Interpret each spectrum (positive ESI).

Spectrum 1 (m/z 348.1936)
(55.055, 8) <C4H7+>,(57.070, 5) <C4H9+>,(60.045, 5) <C2H6NO+>,(67.054, 8) <C5H7+>,(68.050, 18) <C4H6N+>,(69.070, 6) <C5H9+>,(70.065, 7) <C4H8N+>,(71.050, 12) <C4H7O+>,(76.055, 6),(80.050, 16) <C5H6N+>,(81.070, 14) <C6H9+>,(84.081, 15) <C5H10N+>,(93.070, 10) <C7H9+>,(94.066, 22) <C6H8N+>,(95.061, 82) <C5H7N2+>,(101.110, 6),(107.086, 11) <C8H11+>,(119.086, 7) <C9H11+>,(120.082, 10) <C8H10N+>,(126.023, 11),(135.081, 16) <C9H11O+>,(162.103, 10) <C9H12N3+>,(163.076, 8) <C10H11O2+>,(174.104, 41) <C10H12N3+>,(176.145, 8) <C12H18N+>,(181.086, 7) <C10H13O3+>,(186.128, 9) <C13H16N+>,(192.141, 7),(223.170, 10) <C14H23O2+>,(268.181, 31) <C17H22N3+ (loss of CH4O4)>,(286.193, 34) <C17H24N3O+ (loss of CH2O3)>,(288.092, 7),(304.203, 100) <C17H26N3O2+ (loss of CO2)>,(348.192, 64) <C18H26N3O4+ (precursor)>
ID: Tentative composition C18H26N3O4+. It comes off at 255 s.

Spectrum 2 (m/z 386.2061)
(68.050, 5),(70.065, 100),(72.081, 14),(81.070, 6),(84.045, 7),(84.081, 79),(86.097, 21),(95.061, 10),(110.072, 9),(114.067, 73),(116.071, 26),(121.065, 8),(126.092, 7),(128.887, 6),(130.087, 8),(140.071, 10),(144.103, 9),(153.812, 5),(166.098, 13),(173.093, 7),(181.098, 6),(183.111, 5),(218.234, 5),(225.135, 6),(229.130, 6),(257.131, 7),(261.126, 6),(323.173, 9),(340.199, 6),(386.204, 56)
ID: By mass alone: 173.093 C7H13N2O3+, 144.103 C7H14NO2+, 140.071 C7H10NO2+, 130.087 C6H12NO2+, 126.092 C7H12NO+, 116.071 C5H10NO2+, 110.072 C5H8N3+, 95.061 C5H7N2+, 86.097 C5H12N+, 84.081 C5H10N+, 84.045 C4H6NO+, 81.070 C6H9+, 72.081 C4H10N+, 70.065 C4H8N+. Possible markers: 86.097 (leucine or isoleucine immonium), 84.081 (lysine or pipecolate immonium), 70.065 (proline immonium). Ranked ion formulas (unconfirmed): C16H28N5O6+ (score 0.10, explains 94%). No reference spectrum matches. It comes off at 209 s.

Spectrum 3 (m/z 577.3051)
(70.066, 13) <C4H8N+>,(84.081, 6) <C5H10N+>,(94.065, 10) <C6H8N+>,(120.081, 12) <C8H10N+>,(122.061, 32) <C7H8NO+>,(124.077, 12) <C7H10NO+>,(136.076, 43) <C8H10NO+>,(140.071, 41) <C7H10NO2+>,(142.867, 7),(148.076, 62) <C9H10NO+>,(164.071, 93) <C9H10NO2+>,(166.087, 39) <C9H12NO2+>,(187.232, 7),(210.115, 6),(213.123, 8) <C10H17N2O3+>,(224.133, 5),(239.119, 25) <C15H15N2O+>,(241.135, 6) <C15H17N2O+>,(251.120, 7) <C16H15N2O+>,(253.133, 8),(265.133, 11) <C17H17N2O+>,(271.145, 13) <C16H19N2O2+>,(287.140, 46) <C16H19N2O3+>,(291.170, 9),(293.130, 9) <C18H17N2O2+>,(307.168, 8) <C16H23N2O4+>,(311.140, 100) <C18H19N2O3+>,(312.147, 17) <C15H22NO6+>,(313.156, 22) <C18H21N2O3+>,(340.320, 5),(342.173, 6) <C20H24NO4+>,(355.699, 7),(364.002, 6),(436.224, 76) <C25H30N3O4+>,(452.220, 70) <C25H30N3O5+>,(577.297, 31)
ID: Tentative composition C32H41N4O6+. It comes off at 294 s.

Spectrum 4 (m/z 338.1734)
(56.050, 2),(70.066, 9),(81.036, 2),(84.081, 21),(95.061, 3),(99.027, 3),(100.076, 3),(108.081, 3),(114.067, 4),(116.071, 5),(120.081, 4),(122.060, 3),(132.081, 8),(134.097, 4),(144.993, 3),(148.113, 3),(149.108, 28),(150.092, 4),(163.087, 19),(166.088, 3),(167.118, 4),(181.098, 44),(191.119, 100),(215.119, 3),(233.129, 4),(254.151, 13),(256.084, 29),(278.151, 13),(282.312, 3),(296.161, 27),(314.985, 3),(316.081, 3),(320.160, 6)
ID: Mass differences fit C2H2O to 296.161, C2H4O2 to 278.151. Ranked ion formulas (unconfirmed): C16H24N3O5+ (score 0.73, explains 100%). If right, neutral C16H23N3O5, [M+H]+. If C16H24N3O5+: fragments: 320.160 C16H22N3O4+, 296.161 C14H22N3O4+, 278.151 C14H20N3O3+, 254.151 C12H20N3O3+, 233.129 C13H17N2O2+, 191.119 C11H15N2O+, 181.098 C9H13N2O2+, 167.118 C9H15N2O+, 163.087 C9H11N2O+, 149.108 C9H13N2+, 132.081 C9H10N+, 120.081 C8H10N+, 116.071 C5H10NO2+, 84.081 C5H10N+, 70.066 C4H8N+. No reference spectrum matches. It comes off at 233 s.

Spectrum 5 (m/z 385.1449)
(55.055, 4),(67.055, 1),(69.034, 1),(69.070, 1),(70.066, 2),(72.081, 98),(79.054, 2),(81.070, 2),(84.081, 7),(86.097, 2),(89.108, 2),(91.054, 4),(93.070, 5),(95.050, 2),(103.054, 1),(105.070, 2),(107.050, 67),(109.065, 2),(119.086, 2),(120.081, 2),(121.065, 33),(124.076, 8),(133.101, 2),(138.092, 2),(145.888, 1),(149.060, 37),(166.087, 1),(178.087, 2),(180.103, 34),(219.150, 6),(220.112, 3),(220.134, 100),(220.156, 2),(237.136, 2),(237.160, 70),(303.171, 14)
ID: By mass alone: 124.076 C7H10NO+, 121.065 C8H9O+, 107.050 C7H7O+, 84.081 C5H10N+, 72.081 C4H10N+. Ranked ion formulas (unconfirmed): C17H25N2O6S+ (score 0.42, explains 100%). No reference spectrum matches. It comes off at 270 s.

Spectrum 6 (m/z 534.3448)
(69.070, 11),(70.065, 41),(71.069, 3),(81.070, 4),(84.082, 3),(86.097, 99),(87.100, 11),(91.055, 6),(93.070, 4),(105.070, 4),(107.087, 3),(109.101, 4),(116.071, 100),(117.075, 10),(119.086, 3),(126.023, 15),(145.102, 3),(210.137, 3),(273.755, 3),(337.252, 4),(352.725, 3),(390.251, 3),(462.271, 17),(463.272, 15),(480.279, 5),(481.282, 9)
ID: Ranked ion formulas (unconfirmed): C30H48NO7+ (score 0.60, explains 71%). If C30H48NO7+: assigned ions: 463.272 C26H39O7+, 116.071 C5H10NO2+, 109.101 C8H13+, 91.055 C7H7+, 86.097 C5H12N+, 81.070 C6H9+, 70.065 C4H8N+, 69.070 C5H9+. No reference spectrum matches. It comes off at 374 s.

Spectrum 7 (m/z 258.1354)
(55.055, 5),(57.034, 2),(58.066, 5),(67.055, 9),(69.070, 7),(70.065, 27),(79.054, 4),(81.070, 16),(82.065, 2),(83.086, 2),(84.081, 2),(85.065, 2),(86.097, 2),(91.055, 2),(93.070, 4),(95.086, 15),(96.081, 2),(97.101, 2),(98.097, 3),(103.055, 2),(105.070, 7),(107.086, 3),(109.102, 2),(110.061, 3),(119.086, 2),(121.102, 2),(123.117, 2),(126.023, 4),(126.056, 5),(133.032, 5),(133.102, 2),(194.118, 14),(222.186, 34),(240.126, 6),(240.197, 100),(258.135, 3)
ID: Mass differences fit CH2O2 + H2O to 194.118. By mass alone: 105.070 C8H9+, 95.086 C7H11+, 81.070 C6H9+, 70.065 C4H8N+, 69.070 C5H9+, 67.055 C5H7+, 58.066 C3H8N+, 55.055 C4H7+. Possible markers: 70.065 (proline immonium). Formula: undetermined. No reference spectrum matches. It comes off at 231 s.

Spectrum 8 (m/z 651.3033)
(56.050, 9) <C3H6N+>,(70.065, 24) <C4H8N+>,(84.081, 16) <C5H10N+>,(86.097, 23) <C5H12N+>,(100.076, 100) <C5H10NO+>,(101.079, 10),(116.071, 21) <C5H10NO2+>,(120.081, 16) <C8H10N+>,(122.060, 12) <C7H8NO+>,(124.076, 13) <C7H10NO+>,(136.076, 12) <C8H10NO+>,(140.071, 17) <C7H10NO2+>,(164.072, 12) <C9H10NO2+>,(166.086, 33) <C9H12NO2+>,(174.056, 10) <C10H8NO2+>,(213.160, 10) <C11H21N2O2+>,(247.130, 27) <C10H19N2O5+>,(248.133, 9),(263.118, 13) <C17H15N2O+>,(265.134, 23) <C17H17N2O+>,(279.114, 47) <C17H15N2O2+>,(297.125, 23) <C17H17N2O3+>,(309.124, 23) <C18H17N2O3+>,(313.120, 10) <C17H17N2O4+>,(337.119, 53) <C19H17N2O4+>,(338.127, 14) <C19H18N2O4+•>,(339.136, 29) <C19H19N2O4+>,(360.213, 16) <C16H30N3O6+>,(369.145, 11) <C20H21N2O5+>,(385.139, 10),(388.213, 13) <C22H30NO5+>,(389.213, 10) <C26H29O3+>,(478.199, 38) <C26H28N3O6+>,(510.225, 19) <C27H32N3O7+>,(601.263, 11),(619.278, 78) <C33H39N4O8+ (loss of CH4O)>
ID: Likely formula C34H42N4O9 ([M+H]+, ion C34H43N4O9+). This scan alone may not settle the call. It comes off at 268 s.

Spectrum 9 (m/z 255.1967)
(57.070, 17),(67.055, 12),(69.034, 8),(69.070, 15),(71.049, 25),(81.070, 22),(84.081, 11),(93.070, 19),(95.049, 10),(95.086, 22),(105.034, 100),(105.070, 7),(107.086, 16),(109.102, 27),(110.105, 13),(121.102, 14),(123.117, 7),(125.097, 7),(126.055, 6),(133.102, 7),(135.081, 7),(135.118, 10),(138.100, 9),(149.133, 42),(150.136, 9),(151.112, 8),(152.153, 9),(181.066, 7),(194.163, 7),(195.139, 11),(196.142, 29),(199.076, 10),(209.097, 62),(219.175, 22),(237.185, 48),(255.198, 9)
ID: Mass differences fit H2O to 237.185, 2 H2O to 219.175. By mass alone: 149.133 C11H17+, 135.118 C10H15+, 125.097 C8H13O+, 123.117 C9H15+, 121.102 C9H13+, 109.102 C8H13+, 107.086 C8H11+, 95.086 C7H11+, 95.049 C6H7O+, 93.070 C7H9+, 81.070 C6H9+, 71.049 C4H7O+, 69.070 C5H9+, 69.034 C4H5O+, 67.055 C5H7+, 57.070 C4H9+. Formula: undetermined. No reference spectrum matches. It comes off at 325 s.

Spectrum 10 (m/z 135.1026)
(55.935, 4),(59.050, 4),(73.065, 100) <C4H9O+ (*CCOCC)>,(79.055, 8),(89.060, 14) <C4H9O2+ (loss of C2H6O)>,(91.055, 48),(93.070, 5),(107.050, 9)
ID: [M+H]+ of C6H14O3, probably 2-(2-Ethoxyethoxy)ethanol, CCOCCOCCO. Likely class: Organooxygen compounds. It comes off at 206 s.
Structure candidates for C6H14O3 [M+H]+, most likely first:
  2-(2-Ethoxyethoxy)ethanol, CCOCCOCCO (0.79)
  other (0.21)

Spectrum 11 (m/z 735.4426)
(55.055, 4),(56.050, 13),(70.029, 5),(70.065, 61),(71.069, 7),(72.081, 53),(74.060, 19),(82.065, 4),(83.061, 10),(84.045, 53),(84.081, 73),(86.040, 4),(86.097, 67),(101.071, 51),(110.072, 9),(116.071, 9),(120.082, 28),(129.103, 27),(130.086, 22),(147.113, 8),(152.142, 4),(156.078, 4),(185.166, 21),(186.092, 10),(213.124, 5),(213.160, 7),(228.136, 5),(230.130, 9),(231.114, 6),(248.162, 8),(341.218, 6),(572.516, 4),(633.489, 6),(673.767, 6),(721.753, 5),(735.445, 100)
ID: By mass alone: 147.113 C6H15N2O2+, 129.103 C6H13N2O+, 120.082 C8H10N+, 116.071 C5H10NO2+, 101.071 C4H9N2O+, 86.097 C5H12N+, 84.081 C5H10N+, 84.045 C4H6NO+, 83.061 C4H7N2+, 82.065 C5H8N+, 74.060 C3H8NO+, 72.081 C4H10N+, 70.065 C4H8N+, 70.029 C3H4NO+, 56.050 C3H6N+, 55.055 C4H7+. Possible markers: 120.082 (phenylalanine immonium), 86.097 (leucine or isoleucine immonium), 84.081 (lysine or pipecolate immonium). Formula: undetermined. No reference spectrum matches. It comes off at 215 s.

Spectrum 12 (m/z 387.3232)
(55.055, 1),(69.034, 1),(69.070, 1),(70.065, 19) <C4H8N+>,(79.055, 3),(93.070, 2),(103.055, 2),(105.070, 100) <C8H9+>,(115.087, 24) <C5H11N2O+>,(116.071, 3),(119.050, 2),(121.066, 3),(351.299, 3),(369.313, 4) <C21H41N2O3+ (loss of H2O)>,(387.323, 3) <C21H43N2O4+ (precursor)>
ID: [M+H]+ of C21H42N2O4; probably 3-hydroxyhexadecanoyl ornithine, CCCCCCCCCCCCCC(O)CC(=O)NC(CCCN)C(=O)O or a near isomer. It comes off at 375 s.
Structure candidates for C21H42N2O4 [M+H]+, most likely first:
  3-hydroxyhexadecanoyl ornithine, CCCCCCCCCCCCCC(O)CC(=O)NC(CCCN)C(=O)O (0.13)
  other (0.87)

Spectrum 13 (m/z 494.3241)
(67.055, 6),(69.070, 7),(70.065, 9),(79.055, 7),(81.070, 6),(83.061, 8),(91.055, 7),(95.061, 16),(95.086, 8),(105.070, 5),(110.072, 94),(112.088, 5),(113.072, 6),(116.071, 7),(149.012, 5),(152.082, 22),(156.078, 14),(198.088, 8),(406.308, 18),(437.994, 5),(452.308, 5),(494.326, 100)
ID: By mass alone: 152.082 C7H10N3O+, 116.071 C5H10NO2+, 113.072 C5H9N2O+, 105.070 C8H9+, 95.086 C7H11+, 95.061 C5H7N2+, 91.055 C7H7+, 83.061 C4H7N2+, 81.070 C6H9+, 79.055 C6H7+, 70.065 C4H8N+, 69.070 C5H9+, 67.055 C5H7+. Ranked ion formulas (unconfirmed): C26H44N3O6+ (score 0.21, explains 93%). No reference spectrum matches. It comes off at 314 s.

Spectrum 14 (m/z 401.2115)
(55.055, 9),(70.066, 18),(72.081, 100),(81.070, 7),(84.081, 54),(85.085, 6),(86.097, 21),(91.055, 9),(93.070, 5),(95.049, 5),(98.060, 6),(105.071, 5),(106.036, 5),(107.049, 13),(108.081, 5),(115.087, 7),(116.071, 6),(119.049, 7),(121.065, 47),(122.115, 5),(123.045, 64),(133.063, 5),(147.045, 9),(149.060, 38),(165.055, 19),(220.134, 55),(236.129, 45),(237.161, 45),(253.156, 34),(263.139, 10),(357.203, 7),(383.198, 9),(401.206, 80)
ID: Ranked ion formulas (unconfirmed): C19H33N2O5S+ (score 0.53, explains 97%). If right, neutral C19H32N2O5S, [M+H]+. If C19H33N2O5S+: fragments: 263.139 C14H19N2O3+, 253.156 C13H21N2O3+, 237.161 C13H21N2O2+, 236.129 C13H18NO3+, 220.134 C13H18NO2+, 165.055 C9H9O3+, 149.060 C9H9O2+, 147.045 C9H7O2+, 123.045 C7H7O2+, 121.065 C8H9O+, 119.049 C8H7O+, 116.071 C5H10NO2+, 115.087 C5H11N2O+, 108.081 C7H10N+, 107.049 C7H7O+, 105.071 C8H9+, 98.060 C5H8NO+, 95.049 C6H7O+, 93.070 C7H9+, 91.055 C7H7+, 86.097 C5H12N+, 84.081 C5H10N+, 81.070 C6H9+, 72.081 C4H10N+, 70.066 C4H8N+, 55.055 C4H7+. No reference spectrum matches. It comes off at 255 s.

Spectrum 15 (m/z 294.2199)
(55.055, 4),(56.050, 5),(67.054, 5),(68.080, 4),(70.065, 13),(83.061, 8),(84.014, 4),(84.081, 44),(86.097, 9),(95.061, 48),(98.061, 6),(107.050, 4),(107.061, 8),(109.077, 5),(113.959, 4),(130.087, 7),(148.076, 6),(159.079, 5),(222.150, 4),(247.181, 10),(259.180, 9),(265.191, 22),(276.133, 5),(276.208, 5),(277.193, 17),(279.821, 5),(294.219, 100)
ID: Mass differences fit NH3 to 277.193. Ranked ion formulas (unconfirmed): C16H28N3O2+ (score 0.81, explains 88%). If right, neutral C16H27N3O2, [M+H]+. If C16H28N3O2+: fragment formulas: 277.193 C16H25N2O2+, 276.208 C16H26N3O+, 265.191 C15H25N2O2+, 247.181 C15H23N2O+, 222.150 C13H20NO2+, 148.076 C9H10NO+, 130.087 C6H12NO2+, 109.077 C6H9N2+, 107.061 C6H7N2+, 107.050 C7H7O+, 98.061 C5H8NO+, 95.061 C5H7N2+, 86.097 C5H12N+, 84.081 C5H10N+, 83.061 C4H7N2+, 70.065 C4H8N+, 67.054 C5H7+, 56.050 C3H6N+, 55.055 C4H7+. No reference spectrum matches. It comes off at 205 s.

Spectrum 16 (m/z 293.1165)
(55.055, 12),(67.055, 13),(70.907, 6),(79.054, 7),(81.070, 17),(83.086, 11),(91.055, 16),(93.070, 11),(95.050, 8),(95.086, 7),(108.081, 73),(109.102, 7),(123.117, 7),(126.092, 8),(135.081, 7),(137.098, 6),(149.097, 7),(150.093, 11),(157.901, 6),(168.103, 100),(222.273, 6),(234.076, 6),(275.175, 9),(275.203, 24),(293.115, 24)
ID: Ion formula C14H22KO4+; adduct and structure open. This ion alone may not settle the call. Much of the strong signal is not assigned to this ion. It comes off at 355 s.

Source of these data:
Source: Mus musculus
MS platform: Q Exactive
Run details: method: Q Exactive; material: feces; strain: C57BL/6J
Project: Hyperglycemic Gut Antibiotic Resilience
Accession: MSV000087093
